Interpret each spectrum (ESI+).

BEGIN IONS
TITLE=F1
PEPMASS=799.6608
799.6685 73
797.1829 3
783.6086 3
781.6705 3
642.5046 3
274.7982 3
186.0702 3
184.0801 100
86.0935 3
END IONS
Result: Ion formula probably C46H92N2O6P+. This scan alone may not settle the call. tR 172 s.

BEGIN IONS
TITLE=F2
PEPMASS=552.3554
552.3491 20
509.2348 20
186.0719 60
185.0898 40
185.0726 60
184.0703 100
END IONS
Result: Ion formula probably C27H53NO8P+. The selected precursor is its M+2 isotope peak. tR 164 s.

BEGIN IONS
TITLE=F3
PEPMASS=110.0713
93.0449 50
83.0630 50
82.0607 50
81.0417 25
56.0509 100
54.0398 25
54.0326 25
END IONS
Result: Ion formula probably C5H8N3+. May be an in-source fragment. tR 177 s.
Peak assignments: 54.0326: C3H4N+ (C2H4N2 lost); 56.0509: C3H6N+ (C2H2N2 lost); 93.0449: C5H5N2+ (NH3 lost)

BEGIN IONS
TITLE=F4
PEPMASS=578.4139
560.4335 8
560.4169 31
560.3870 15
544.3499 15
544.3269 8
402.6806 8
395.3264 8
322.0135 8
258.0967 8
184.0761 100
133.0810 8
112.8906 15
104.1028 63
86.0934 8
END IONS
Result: Ion formula probably C30H61NO7P+. This scan alone may not settle the call. tR 180 s.

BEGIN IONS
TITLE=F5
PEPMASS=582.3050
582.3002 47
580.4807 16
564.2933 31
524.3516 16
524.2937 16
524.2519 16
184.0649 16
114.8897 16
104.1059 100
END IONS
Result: Precursor loses H2O to 564.2933. Small ions: 104.1059 C5H14NO+. Often a marker: 104.1059 (choline); isomers are possible. Formula: undetermined. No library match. tR 186 s.

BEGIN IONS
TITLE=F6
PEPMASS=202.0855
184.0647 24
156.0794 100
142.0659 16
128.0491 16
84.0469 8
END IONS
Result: Tentatively 3-quinolin-2-ylpropanoic acid, O=C(O)CCc1ccc2ccccc2n1 (C12H11NO2, [M+H]+). This scan alone may not settle the call. tR 184 s.
Ranked candidates for C12H11NO2 [M+H]+: 0.67 3-quinolin-2-ylpropanoic acid, O=C(O)CCc1ccc2ccccc2n1; 0.33 not listed
Peak assignments: 128.0491: C9H6N+ (C3H6O2 lost); 142.0659: C10H8N+ (C2H4O2 lost); 156.0794: C11H10N+ (CH2O2 lost)

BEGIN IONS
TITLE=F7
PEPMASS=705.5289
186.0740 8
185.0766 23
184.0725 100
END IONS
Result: Ion formula probably C39H75N2NaO5P+. This ion alone may not settle the call. tR 175 s.

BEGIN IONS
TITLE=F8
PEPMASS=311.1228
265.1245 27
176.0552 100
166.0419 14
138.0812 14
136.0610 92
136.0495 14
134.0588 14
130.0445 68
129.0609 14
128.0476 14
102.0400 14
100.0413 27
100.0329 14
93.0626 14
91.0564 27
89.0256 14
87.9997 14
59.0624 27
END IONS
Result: Ion formula probably C15H21N2O3S+. The selected precursor is its M+2 isotope peak. tR 175 s.

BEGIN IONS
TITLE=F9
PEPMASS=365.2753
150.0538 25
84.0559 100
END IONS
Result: Tentatively Lauramidopropyl betaine, CCCCCCCCCCCC(=O)NCCC[N+](C)(C)CC(=O)[O-] or a related isomer (C19H38N2O3, [M+Na]+). This ion alone may not settle the call. The spectrum may be mixed. tR 162 s.

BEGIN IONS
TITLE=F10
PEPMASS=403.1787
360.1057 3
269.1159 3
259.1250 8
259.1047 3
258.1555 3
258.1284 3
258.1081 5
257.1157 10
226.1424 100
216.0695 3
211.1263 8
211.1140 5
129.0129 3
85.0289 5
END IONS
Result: Small ions: 85.0289 C4H5O2+. Formula candidates: C20H27N4O3S+, score 0.21. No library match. tR 178 s.

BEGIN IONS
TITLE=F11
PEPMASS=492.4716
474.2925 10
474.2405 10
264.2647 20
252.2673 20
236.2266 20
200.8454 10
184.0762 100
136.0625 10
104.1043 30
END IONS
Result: Formula candidates: C32H62NO2+, score 0.22. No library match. The spectrum may be mixed. tR 184 s.

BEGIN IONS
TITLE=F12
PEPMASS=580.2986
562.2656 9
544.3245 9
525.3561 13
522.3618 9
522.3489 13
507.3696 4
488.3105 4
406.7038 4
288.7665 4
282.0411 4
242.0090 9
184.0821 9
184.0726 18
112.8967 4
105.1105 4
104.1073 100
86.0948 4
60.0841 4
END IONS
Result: Small ions: 104.1073 C5H14NO+. Often a marker: 104.1073 (choline); isomers are possible. Formula candidates: C26H46NO13+, score 0.43. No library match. tR 186 s.

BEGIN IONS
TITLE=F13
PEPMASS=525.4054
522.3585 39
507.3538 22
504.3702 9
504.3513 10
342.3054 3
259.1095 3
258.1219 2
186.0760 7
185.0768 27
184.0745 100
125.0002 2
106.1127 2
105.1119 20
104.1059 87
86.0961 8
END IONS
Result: Small ions: 104.1059 C5H14NO+, 86.0961 C5H12N+. Often a marker: 104.1059 (choline); isomers are possible. Formula: undetermined. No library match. tR 186 s.

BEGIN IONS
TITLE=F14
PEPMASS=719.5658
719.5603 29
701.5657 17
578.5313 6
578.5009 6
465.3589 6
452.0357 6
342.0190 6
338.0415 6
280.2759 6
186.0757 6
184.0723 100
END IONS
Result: Tentatively the lipid SM 34:1;O3 (C39H79N2O7P, [M+H]+). tR 178 s.
Peak assignments: 184.0723: C5H15NO4P+; 578.5313: C33H73NO4P+ (C6H7NO3 lost); 701.5657: C39H78N2O6P+ (H2O lost)

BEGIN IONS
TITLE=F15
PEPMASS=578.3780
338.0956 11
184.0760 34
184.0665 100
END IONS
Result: Ion formula C29H57NO8P+; adduct and structure open. This scan alone may not settle the call. The spectrum may be mixed. tR 162 s.

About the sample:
Source: Homo sapiens
Mass spectrometer: ABI Sciex 6600 TripleTOF
Genotype: circLARP2 knockout
Material: Cultured cells
Strain: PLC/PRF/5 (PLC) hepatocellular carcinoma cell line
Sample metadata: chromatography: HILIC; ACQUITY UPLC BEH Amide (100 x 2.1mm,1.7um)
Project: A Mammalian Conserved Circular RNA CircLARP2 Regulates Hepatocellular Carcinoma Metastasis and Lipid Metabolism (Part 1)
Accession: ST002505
